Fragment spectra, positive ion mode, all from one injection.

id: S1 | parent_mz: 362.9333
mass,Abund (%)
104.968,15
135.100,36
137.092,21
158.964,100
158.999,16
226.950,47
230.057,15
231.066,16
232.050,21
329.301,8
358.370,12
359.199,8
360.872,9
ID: Likely inorganic or metal-containing ion. This scan alone may not settle the call. Estimated probability 0.75. Retention time: 589 s.

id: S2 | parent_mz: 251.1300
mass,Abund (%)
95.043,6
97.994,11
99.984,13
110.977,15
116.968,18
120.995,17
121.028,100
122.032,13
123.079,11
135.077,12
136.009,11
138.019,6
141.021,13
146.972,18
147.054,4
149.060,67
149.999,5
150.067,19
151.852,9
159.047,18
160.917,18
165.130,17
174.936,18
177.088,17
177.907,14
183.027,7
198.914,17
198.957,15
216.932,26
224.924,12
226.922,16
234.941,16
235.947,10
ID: Ion formula probably C14H19O4+. Much of the strong signal is not assigned to this ion. Retention time: 287 s.

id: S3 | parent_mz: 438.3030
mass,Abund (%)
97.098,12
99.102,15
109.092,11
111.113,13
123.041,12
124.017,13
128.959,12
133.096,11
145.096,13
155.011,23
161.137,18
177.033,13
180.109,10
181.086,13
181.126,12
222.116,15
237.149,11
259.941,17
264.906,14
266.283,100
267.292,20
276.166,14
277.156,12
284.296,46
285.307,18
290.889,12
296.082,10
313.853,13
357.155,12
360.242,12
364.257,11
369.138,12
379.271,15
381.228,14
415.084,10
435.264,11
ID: Ion formula probably C21H45NO6P+. This scan alone may not settle the call. Retention time: 382 s.

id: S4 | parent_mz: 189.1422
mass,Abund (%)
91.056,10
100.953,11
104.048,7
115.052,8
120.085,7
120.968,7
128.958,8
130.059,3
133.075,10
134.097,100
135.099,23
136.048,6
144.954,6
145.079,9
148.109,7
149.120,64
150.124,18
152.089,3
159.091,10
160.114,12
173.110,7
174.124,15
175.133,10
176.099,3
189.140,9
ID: C12H17N2+; most likely C12H16N2 as [M+H]+. No structure assigned. Estimated probability 0.83. Retention time: 642 s.
Annotated peaks: m/z 91.056 C7H7+ loss of C5H10N2 | m/z 104.048 C7H6N+ loss of C5H11N | m/z 133.075 C8H9N2+ loss of C4H8 | m/z 134.097 C9H12N+ loss of C3H5N | m/z 159.091 C10H11N2+ loss of C2H6 | m/z 160.114 C11H14N+ loss of CH3N | m/z 189.140 C12H17N2+ precursor

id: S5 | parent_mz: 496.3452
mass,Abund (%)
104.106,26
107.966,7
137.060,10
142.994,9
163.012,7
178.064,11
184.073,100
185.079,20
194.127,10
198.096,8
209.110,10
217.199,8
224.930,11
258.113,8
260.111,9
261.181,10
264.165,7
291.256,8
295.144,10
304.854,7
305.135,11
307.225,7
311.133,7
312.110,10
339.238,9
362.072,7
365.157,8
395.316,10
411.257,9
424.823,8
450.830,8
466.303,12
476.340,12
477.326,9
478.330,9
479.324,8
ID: Ion formula probably C24H51NO7P+. This scan alone may not settle the call. Estimated probability 0.89. Retention time: 375 s.
Annotated peaks: m/z 104.106 C5H14NO+ | m/z 137.060 C8H9O2+ | m/z 184.073 C5H15NO4P+ | m/z 185.079 C9H13O4+ | m/z 291.256 C16H35O4+ | m/z 395.316 C24H43O4+ | m/z 478.330 C24H49NO6P+ loss of H2O

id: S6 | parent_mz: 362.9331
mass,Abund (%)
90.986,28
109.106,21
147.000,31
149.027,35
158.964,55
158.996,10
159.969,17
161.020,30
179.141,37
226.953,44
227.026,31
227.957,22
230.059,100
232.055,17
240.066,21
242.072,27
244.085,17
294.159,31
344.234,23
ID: Likely inorganic or metal-containing ion. This scan alone may not settle the call. Estimated probability 0.74. Retention time: 622 s.

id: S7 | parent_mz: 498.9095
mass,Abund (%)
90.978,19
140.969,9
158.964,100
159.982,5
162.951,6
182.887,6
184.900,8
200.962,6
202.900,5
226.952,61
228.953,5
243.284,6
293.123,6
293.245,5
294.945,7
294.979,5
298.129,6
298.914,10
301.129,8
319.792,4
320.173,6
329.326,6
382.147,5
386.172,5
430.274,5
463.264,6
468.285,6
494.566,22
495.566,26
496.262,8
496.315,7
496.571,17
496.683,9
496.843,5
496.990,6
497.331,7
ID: Likely inorganic or metal-containing ion. This scan alone may not settle the call. Estimated probability 0.57. Retention time: 636 s.

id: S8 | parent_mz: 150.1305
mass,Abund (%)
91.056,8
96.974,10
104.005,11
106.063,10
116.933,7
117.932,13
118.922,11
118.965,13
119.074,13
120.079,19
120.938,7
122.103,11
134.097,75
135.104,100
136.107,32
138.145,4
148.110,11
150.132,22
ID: Ion formula probably C10H16N+. Estimated probability 0.90. Retention time: 128 s.
Annotated peaks: m/z 106.063 C7H8N+ loss of C3H8 | m/z 120.079 C8H10N+ loss of C2H6 | m/z 134.097 C9H12N+ loss of CH4

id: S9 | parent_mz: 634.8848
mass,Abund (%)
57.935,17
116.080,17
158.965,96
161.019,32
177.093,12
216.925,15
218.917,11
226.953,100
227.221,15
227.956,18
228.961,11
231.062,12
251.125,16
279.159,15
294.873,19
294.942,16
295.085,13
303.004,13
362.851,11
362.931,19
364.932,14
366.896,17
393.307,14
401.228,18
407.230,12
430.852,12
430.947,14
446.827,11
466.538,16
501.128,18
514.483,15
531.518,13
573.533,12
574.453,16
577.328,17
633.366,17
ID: Likely inorganic or metal-containing ion. This scan alone may not settle the call. Estimated probability 0.72. Retention time: 609 s.

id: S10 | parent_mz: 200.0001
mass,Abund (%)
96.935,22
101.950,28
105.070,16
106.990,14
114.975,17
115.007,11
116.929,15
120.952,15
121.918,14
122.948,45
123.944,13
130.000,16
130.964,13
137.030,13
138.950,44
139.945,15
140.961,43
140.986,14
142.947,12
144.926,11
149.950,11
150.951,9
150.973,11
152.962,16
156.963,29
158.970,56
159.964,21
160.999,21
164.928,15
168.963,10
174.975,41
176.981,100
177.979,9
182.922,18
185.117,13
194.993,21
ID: Likely inorganic or metal-containing ion. This scan alone may not settle the call. Estimated probability 0.71. Retention time: 225 s.

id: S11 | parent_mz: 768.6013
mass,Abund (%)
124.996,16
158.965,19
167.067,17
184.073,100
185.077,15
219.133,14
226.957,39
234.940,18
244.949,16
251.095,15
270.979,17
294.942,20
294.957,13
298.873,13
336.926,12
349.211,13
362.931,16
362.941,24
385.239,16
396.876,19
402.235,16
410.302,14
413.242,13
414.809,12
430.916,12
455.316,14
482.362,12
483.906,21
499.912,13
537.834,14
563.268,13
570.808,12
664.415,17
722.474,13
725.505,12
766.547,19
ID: Ion formula probably C44H83NO7P+. This scan alone may not settle the call. Much of the strong signal is not assigned to this ion. Retention time: 520 s.

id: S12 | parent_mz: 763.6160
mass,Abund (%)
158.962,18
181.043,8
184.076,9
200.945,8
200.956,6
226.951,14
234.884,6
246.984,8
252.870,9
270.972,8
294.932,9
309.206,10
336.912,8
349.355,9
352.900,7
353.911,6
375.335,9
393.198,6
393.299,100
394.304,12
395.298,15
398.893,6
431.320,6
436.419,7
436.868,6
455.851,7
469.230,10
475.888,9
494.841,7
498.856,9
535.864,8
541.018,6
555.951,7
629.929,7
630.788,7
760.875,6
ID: Ion formula probably C44H84NaO8+. This scan alone may not settle the call. Estimated probability 0.55. Retention time: 559 s.

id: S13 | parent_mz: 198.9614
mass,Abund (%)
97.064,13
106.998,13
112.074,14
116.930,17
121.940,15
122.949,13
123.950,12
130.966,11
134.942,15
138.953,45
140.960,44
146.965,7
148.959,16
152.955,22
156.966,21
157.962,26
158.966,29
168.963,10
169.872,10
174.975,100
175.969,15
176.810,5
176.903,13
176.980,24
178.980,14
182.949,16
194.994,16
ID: Likely inorganic or metal-containing ion. Estimated probability 0.80. Retention time: 137 s.

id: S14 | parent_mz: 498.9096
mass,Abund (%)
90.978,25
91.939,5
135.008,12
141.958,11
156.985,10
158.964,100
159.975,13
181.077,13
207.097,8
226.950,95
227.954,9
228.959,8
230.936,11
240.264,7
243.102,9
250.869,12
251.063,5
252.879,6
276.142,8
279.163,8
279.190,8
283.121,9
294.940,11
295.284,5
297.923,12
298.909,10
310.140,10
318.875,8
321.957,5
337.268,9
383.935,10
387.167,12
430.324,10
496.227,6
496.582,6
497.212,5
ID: Likely inorganic or metal-containing ion. This scan alone may not settle the call. Estimated probability 0.66. Retention time: 605 s.

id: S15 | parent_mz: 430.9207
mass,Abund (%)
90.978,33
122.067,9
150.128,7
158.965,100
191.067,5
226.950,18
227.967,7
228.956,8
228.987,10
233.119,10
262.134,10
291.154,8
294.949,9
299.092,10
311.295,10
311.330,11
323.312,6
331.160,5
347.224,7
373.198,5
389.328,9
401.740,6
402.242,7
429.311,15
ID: Likely inorganic or metal-containing ion. This scan alone may not settle the call. Estimated probability 0.68. Retention time: 606 s.

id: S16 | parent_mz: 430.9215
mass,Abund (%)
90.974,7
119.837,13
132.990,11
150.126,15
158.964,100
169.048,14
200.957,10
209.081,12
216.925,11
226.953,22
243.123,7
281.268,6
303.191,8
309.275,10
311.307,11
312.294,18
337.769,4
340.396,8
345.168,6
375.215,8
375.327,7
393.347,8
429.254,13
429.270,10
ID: Likely inorganic or metal-containing ion. This scan alone may not settle the call. Estimated probability 0.71. Retention time: 640 s.

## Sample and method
Organism: Acropora yongei
Acquired on: maXis
Sample: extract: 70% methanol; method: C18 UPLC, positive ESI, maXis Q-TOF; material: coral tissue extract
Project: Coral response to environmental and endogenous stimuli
